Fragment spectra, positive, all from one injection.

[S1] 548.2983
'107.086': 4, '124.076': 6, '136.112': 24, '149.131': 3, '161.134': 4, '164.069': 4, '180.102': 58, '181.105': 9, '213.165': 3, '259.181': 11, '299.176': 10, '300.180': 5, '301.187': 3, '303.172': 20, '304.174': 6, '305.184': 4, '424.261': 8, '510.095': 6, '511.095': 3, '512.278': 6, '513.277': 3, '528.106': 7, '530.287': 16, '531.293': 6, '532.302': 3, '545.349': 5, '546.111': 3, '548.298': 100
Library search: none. Tentative formulas, best first: C26H47NO9P+ 0.45; C33H42NO6+ 0.41; C28H42N3O8+ 0.08. Neutral losses: H2O to 530.287. Small ions: 107.086 C8H11+. Eluted at 8.2 min.

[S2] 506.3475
'95.086': 40 "C7H11+", '114.089': 20, '130.048': 43 "C5H8NO3+", '131.085': 20 "C10H11+", '133.101': 31 "C10H13+", '137.095': 19 "C9H13O+", '147.118': 28 "C11H15+", '148.060': 100 "C5H10NO4+", '149.068': 23, '159.115': 26 "C12H15+", '161.134': 20 "C12H17+", '165.091': 32 "C10H13O2+", '175.146': 19 "C13H19+", '180.101': 17 "C10H14NO2+", '214.165': 21, '227.184': 22, '229.196': 24 "C17H25+", '255.216': 20, '323.274': 31 "C24H35+ loss of C5H13NO6", '341.284': 59 "C24H37O+ loss of C5H11NO5", '342.278': 28 "C23H36NO+ loss of C6H12O5", '357.275': 18 "C24H37O2+ loss of C5H11NO4", '431.246': 26, '437.305': 25, '449.258': 21, '488.339': 20 "C29H46NO5+ loss of H2O", '492.304': 17, '503.361': 28
Tentative composition C29H48NO6+. Confidence 0.63. Eluted at 8.3 min.
Chance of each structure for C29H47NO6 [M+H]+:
- 0.15 glutamylolithocholic acid, CC(CCC(=O)NC(CCC(=O)O)C(=O)O)C1CCC2C3CCC4CC(O)CCC4(C)C3CCC12C
- 0.85 not listed

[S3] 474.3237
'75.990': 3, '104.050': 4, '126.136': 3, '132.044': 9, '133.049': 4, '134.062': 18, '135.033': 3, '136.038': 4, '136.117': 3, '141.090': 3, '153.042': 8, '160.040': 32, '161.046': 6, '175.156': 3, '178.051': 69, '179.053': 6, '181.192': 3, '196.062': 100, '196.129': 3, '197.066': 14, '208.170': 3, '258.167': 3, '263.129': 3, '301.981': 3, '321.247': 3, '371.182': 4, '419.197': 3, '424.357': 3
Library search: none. Tentative formulas, best first: C25H48NO5S+ 0.31; C28H44NO5+ 0.16. Eluted at 10.6 min.

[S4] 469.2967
'80.907': 3, '86.955': 3, '98.985': 29 "H4O4P+", '110.061': 6, '155.011': 100, '156.016': 6, '161.141': 4, '163.175': 3, '165.026': 3, '173.023': 17, '184.939': 3, '189.169': 3, '202.081': 3, '205.155': 3, '225.184': 3, '227.124': 3, '229.048': 10, '235.071': 3, '271.231': 3, '297.288': 3, '301.701': 3, '341.273': 5, '351.172': 3, '357.165': 3, '368.264': 3, '370.209': 3, '389.319': 3, '413.288': 4
Tentatively the lipid LPG O-16:1 (C22H45O8P, [M+H]+). Confidence 0.65. Eluted at 9.8 min.

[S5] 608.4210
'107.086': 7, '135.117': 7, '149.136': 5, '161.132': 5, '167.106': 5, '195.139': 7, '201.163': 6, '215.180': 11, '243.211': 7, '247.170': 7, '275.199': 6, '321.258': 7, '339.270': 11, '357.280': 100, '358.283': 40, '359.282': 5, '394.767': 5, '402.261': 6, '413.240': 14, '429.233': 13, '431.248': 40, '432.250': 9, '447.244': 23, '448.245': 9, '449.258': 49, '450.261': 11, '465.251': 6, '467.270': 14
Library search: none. No confident formula. Small ions: 135.117 C10H15+, 107.086 C8H11+. Eluted at 8.4 min.

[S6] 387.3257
'105.069': 18 "C8H9+", '107.086': 17 "C8H11+", '119.084': 24 "C9H11+", '133.102': 21 "C10H13+", '135.116': 30 "C10H15+", '145.101': 47 "C11H13+", '146.104': 16, '147.117': 93 "C11H15+", '157.099': 20, '159.117': 20 "C12H15+", '161.131': 52 "C12H17+", '173.134': 19 "C13H17+", '175.146': 21 "C13H19+", '185.130': 27 "C14H17+", '186.136': 15, '187.147': 18 "C14H19+", '197.131': 32 "C15H17+ loss of C11H26O2", '199.149': 23 "C15H19+ loss of C11H24O2", '201.163': 16 "C15H21+ loss of C11H22O2", '211.149': 27 "C16H19+ loss of C10H24O2", '213.163': 67 "C16H21+ loss of C10H22O2", '255.212': 15 "C19H27+ loss of C7H16O2", '307.242': 46 "C23H31+ loss of C3H12O2", '325.251': 100 "C23H33O+ loss of C3H10O", '326.256': 20, '335.236': 28, '353.248': 49, '371.256': 37
Composition C26H43O2+; not identified further. A better scan would help confirm this. Confidence 0.96. Eluted at 8.0 min.

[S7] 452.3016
'97.101': 14 "C7H13+", '108.046': 11 "C6H6NO+", '109.102': 23 "C8H13+", '119.084': 16 "C9H11+", '123.117': 14 "C9H15+", '133.100': 18 "C10H13+", '135.079': 12 "C9H11O+", '135.114': 12, '136.040': 100 "C7H6NO2+", '137.043': 16, '141.057': 13, '141.126': 13 "C9H17O+", '147.118': 18 "C11H15+", '151.111': 11 "C10H15O+", '154.051': 62 "C7H8NO3+", '155.067': 20, '155.143': 16 "C10H19O+", '159.115': 16 "C12H15+", '163.148': 25 "C12H19+", '175.113': 15 "C12H15O+", '189.127': 11 "C13H17O+", '204.064': 11 "C11H10NO3+", '253.256': 12, '276.156': 18, '282.270': 15, '313.277': 14, '416.281': 20 "C25H38NO4+ loss of 2 H2O", '417.287': 11
Tentative composition C25H42NO6+. Confidence 0.55. Eluted at 8.9 min.

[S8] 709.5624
'97.102': 7 "C7H13+", '109.100': 6 "C8H13+", '135.116': 6 "C10H15+", '147.116': 8 "C11H15+", '163.149': 5 "C12H19+", '175.149': 7 "C13H19+", '181.120': 5 "C11H17O2+", '181.158': 8 "C12H21O+", '183.137': 5 "C11H19O2+", '193.160': 7 "C13H21O+", '195.137': 7 "C12H19O2+", '215.178': 6 "C16H23+", '221.152': 8 "C14H21O2+", '229.193': 6 "C17H25+", '245.226': 16 "C18H29+", '253.250': 5 "C17H33O+", '263.236': 22 "C18H31O+", '264.238': 8, '281.247': 37 "C18H33O2+", '282.253': 9, '299.258': 21 "C18H35O3+", '337.253': 6 "C24H33O+", '339.264': 13 "C24H35O+", '355.266': 8 "C24H35O2+", '356.266': 5, '357.280': 100 "C24H37O2+", '358.281': 14, '393.262': 14 "C23H37O5+"
Tentative composition C42H77O8+. Confidence 0.65. Eluted at 8.5 min.

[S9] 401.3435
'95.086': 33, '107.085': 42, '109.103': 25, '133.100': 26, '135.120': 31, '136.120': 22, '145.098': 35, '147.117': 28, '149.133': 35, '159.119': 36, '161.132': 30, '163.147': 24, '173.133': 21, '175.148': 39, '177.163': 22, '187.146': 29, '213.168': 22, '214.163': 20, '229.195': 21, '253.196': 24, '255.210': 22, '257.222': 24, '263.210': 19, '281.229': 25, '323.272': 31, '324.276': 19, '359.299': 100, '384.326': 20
Tentative composition C27H45O2+. Some main peaks are unassigned, so the spectrum may be mixed. Eluted at 9.7 min.

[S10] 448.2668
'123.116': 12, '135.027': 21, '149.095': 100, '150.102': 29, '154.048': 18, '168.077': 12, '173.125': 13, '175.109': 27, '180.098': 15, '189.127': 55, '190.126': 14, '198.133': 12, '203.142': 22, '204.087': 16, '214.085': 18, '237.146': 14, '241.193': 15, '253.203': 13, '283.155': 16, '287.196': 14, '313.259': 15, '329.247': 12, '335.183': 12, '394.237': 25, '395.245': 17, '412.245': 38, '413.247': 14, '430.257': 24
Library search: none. Tentative formulas, best first: C23H39NNaO6+ 0.48; C20H38N3O8+ 0.36. Neutral losses: H2O to 430.257, 2 H2O to 412.245, 3 H2O to 394.237. Eluted at 9.2 min.

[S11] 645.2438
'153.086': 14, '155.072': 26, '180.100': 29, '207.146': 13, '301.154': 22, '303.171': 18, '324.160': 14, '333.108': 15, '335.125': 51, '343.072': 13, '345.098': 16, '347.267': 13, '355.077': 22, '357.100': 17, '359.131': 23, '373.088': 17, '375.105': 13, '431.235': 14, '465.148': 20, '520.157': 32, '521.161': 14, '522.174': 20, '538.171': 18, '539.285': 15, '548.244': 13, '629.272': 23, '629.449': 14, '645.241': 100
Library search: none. No confident formula. Eluted at 9.9 min.

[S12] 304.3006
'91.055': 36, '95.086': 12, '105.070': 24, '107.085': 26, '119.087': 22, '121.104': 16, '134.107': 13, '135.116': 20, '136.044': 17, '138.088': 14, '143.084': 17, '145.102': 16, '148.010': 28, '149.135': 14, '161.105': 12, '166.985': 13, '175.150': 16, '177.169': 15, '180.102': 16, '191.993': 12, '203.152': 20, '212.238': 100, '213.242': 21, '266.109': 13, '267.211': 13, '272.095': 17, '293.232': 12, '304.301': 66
Tentative composition C21H38N+. Eluted at 8.8 min.

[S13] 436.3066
'107.085': 8 "C8H11+", '108.040': 6, '110.065': 8, '125.098': 9, '131.087': 8 "C10H11+", '133.105': 8, '135.114': 7, '136.040': 68 "C7H6NO2+", '137.043': 14, '145.098': 6, '147.118': 7 "C11H15+", '151.109': 6, '154.050': 100 "C7H8NO3+", '155.054': 10, '159.117': 7 "C12H15+", '163.147': 9 "C12H19+", '187.147': 6 "C14H19+", '201.164': 7 "C15H21+", '213.164': 7 "C16H21+", '217.195': 6 "C16H25+", '241.201': 7, '287.238': 6 "C20H31O+ loss of C5H11NO4", '299.259': 18 "C18H35O3+ loss of C7H7NO2", '357.278': 7 "C24H37O2+ loss of CH5NO3", '358.284': 8, '365.319': 6, '414.232': 6, '431.250': 6
Tentative composition C25H42NO5+. Confidence 0.83. Eluted at 8.4 min.

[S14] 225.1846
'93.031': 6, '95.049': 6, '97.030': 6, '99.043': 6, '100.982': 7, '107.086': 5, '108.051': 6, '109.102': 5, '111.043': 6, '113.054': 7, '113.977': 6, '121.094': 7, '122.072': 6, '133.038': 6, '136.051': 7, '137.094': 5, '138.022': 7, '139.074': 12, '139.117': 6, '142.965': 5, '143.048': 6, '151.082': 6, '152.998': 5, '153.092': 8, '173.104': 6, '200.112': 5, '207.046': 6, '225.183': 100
Tentative composition C14H25O2+. This spectrum alone may not be enough to confirm it. Eluted at 7.9 min.

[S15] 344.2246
'73.088': 5, '105.032': 9 "C7H5O+", '112.077': 8 "C6H10NO+", '113.081': 14, '131.051': 8, '134.098': 5, '135.045': 100 "C8H7O2+", '136.048': 7, '143.092': 5, '146.111': 6, '148.040': 5 "C8H6NO2+ loss of C13H24O", '149.063': 12, '149.140': 6, '158.079': 5 "C7H12NO3+ loss of C14H18", '159.043': 5 "C10H7O2+ loss of C11H23NO", '163.147': 6 "C12H19+ loss of C9H11NO3", '164.164': 6, '168.174': 5 "C11H22N+ loss of C10H8O3", '177.096': 5, '222.188': 17, '223.110': 8, '229.132': 7, '232.179': 5, '241.131': 5, '288.207': 5, '301.158': 6, '309.125': 5, '344.225': 43 "C21H30NO3+ (precursor)"
Tentative composition C21H30NO3+. Confidence 0.61. Eluted at 9.8 min.

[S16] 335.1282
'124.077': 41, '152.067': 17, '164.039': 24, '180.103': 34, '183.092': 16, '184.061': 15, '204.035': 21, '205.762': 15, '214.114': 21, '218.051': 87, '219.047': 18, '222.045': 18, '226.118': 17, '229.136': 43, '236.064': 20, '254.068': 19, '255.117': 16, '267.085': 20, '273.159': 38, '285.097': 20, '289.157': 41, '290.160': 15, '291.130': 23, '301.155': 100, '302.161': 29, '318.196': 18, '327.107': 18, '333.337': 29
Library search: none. No confident formula. Small ions: 124.077 C7H10NO+. Eluted at 9.9 min.

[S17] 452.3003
'136.040': 87 "C7H6NO2+", '147.116': 13 "C11H15+", '149.131': 14 "C11H17+", '154.050': 100 "C7H8NO3+", '159.116': 12 "C12H15+", '166.051': 16 "C8H8NO3+", '253.192': 12, '260.162': 14 "C16H22NO2+ loss of C9H20O4", '276.120': 14, '278.175': 42 "C16H24NO3+ loss of C9H18O3", '279.178': 14, '290.137': 30, '294.139': 18, '307.241': 12 "C23H31+ loss of C2H11NO6", '308.148': 22 "C16H22NO5+ loss of C9H20O", '309.256': 31 "C23H33+ loss of C2H9NO6", '325.253': 22 "C23H33O+ loss of C2H9NO5", '326.258': 14, '337.249': 12 "C24H33O+ loss of CH9NO5", '372.260': 11, '398.272': 37 "C25H36NO3+ loss of 3 H2O", '413.266': 70, '414.267': 16, '416.279': 49 "C25H38NO4+ loss of 2 H2O", '417.286': 15, '434.288': 42 "C25H40NO5+ loss of H2O", '435.302': 16, '452.294': 14 "C25H42NO6+ (precursor)"
Tentative composition C25H42NO6+. Confidence 0.79. Eluted at 7.9 min.

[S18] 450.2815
'107.048': 61 "C7H7O+", '135.028': 43 "C4H7O5+", '136.039': 25 "C7H6NO2+", '147.117': 20 "C11H15+", '152.037': 15, '153.039': 17 "C4H9O6+", '154.048': 31, '160.034': 17, '164.034': 16 "C8H6NO3+", '168.100': 38 "C9H14NO2+", '177.087': 18, '180.107': 16, '196.056': 18, '232.129': 18, '272.123': 33, '279.222': 18, '290.135': 100 "C16H20NO4+ loss of C9H20O2", '291.143': 17, '308.146': 86 "C16H22NO5+ loss of C9H18O", '309.150': 37, '335.161': 15, '396.252': 20 "C25H34NO3+ loss of 3 H2O", '414.258': 35 "C25H36NO4+ loss of 2 H2O", '415.262': 15, '431.317': 19, '432.266': 32, '433.283': 16, '448.270': 42
Tentative composition C25H40NO6+. A better scan would help confirm this. Confidence 0.67. Eluted at 9.6 min.

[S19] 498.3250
'61.059': 7, '87.018': 7, '91.058': 7 "C4H11S+", '95.087': 13 "C7H11+", '98.999': 8, '107.086': 10 "C8H11+", '121.104': 9, '123.123': 8, '124.041': 100 "C3H10NO2S+", '125.044': 9, '135.123': 7, '149.135': 9, '152.050': 8 "C11H6N+", '155.012': 9, '162.060': 7, '163.146': 9 "C12H19+", '177.162': 7 "C13H21+", '187.075': 7 "C12H11O2+", '259.140': 7, '274.094': 7, '331.230': 8 "C18H35O3S+ loss of C9H13NO2", '398.254': 7 "C25H36NOS+ loss of C2H12O4", '415.258': 9, '421.430': 7, '433.265': 18, '451.277': 18, '480.316': 10 "C27H46NO4S+ loss of H2O", '498.327': 10 "C27H48NO5S+ (precursor)"
Tentative composition C27H48NO5S+. Confidence 0.80. Eluted at 10.0 min.
Chance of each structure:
- 0.20 CC(CCC(=O)NCCS(C)(=O)=O)C1CCC2C3C(O)CC4CC(O)CCC4(C)C3CCC12C as [M+H]+
- 0.12 CC(CCC(=O)NCCS(C)(=O)=O)C1CCC2C3CCC4CC(O)CCC4(C)C3CC(O)C12C as [M+H]+
- 0.04 CC(CCCC(C)(C)O)C1CCC2C(=CC3C4=C(CS3(=O)=O)C(O)CC(O)C4)CCCC21C as [M+NH4]+
- 0.64 not listed

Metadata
Organisms in the study include: Homo sapiens, Rattus norvegicus
MS platform: maXis
Preparation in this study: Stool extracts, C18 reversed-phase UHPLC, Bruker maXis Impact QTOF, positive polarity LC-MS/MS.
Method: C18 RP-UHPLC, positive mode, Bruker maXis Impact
Material: stool
Dataset: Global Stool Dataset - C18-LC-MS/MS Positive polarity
